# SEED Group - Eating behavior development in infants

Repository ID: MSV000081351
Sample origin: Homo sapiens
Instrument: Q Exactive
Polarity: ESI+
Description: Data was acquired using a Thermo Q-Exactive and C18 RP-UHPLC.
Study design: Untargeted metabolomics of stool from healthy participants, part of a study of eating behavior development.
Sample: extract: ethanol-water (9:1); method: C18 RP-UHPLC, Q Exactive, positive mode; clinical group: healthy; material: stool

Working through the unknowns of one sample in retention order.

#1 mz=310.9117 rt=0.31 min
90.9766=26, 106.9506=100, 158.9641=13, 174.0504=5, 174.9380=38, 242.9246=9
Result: Reads as inorganic or metal-containing ion. Estimated probability 0.80.

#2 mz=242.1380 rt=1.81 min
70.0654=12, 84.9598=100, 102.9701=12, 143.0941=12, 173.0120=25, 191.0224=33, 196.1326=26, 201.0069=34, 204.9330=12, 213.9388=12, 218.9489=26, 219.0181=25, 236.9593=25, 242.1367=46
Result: Losses from the precursor: CH2O2 to 196.1326. Tentative composition C12H20NO4+. This scan alone may not settle the call. Much of the strong signal is not assigned to this ion.

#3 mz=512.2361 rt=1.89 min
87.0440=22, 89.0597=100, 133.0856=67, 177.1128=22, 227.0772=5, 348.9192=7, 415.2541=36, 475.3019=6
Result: Likely O=S(=O)(O)OCCOCCOCCOCCOCCOCCOCCOCCOCCO (C18H38O13S, [M+NH4]+). Class: Organic sulfuric acids and derivatives. Estimated probability 0.70.
Chance of each structure for C18H38O13S [M+NH4]+: O=S(=O)(O)OCCOCCOCCOCCOCCOCCOCCOCCOCCO (0.70); none of these (0.30)

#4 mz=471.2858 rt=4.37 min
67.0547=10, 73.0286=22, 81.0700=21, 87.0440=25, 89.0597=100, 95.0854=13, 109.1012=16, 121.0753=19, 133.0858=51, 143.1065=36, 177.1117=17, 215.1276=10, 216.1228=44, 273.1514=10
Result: By mass alone: 143.1065 C8H15O2+, 89.0597 C4H9O2+, 87.0440 C4H7O2+, 81.0700 C6H9+, 73.0286 C3H5O2+.

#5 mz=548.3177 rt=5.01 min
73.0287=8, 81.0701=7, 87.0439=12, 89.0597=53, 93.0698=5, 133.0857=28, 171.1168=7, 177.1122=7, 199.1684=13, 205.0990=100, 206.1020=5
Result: By mass alone: 171.1168 C13H15+, 89.0597 C4H9O2+, 87.0439 C4H7O2+, 81.0701 C6H9+, 73.0287 C3H5O2+. Candidate ion formulas, none certain: C28H47NNaO8+, score 0.16.

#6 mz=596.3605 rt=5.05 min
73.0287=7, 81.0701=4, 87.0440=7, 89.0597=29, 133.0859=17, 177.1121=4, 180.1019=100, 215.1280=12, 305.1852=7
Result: Tentative composition C28H54NO12+. This scan alone may not settle the call. Estimated probability 0.63.

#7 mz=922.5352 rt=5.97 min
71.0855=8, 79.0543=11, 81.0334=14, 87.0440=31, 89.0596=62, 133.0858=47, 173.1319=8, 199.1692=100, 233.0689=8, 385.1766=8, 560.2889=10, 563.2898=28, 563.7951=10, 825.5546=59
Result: Tentative composition C45H80NO18+. Estimated probability 0.60.

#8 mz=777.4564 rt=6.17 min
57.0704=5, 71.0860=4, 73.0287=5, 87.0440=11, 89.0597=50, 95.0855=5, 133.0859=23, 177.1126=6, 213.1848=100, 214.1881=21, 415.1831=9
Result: By mass alone: 95.0855 C7H11+, 89.0597 C4H9O2+, 87.0440 C4H7O2+, 57.0704 C4H9+.

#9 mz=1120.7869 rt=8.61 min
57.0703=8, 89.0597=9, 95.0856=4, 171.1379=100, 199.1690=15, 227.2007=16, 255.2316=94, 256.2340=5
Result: By mass alone: 171.1379 C10H19O2+, 89.0597 C4H9O2+, 57.0703 C4H9+.
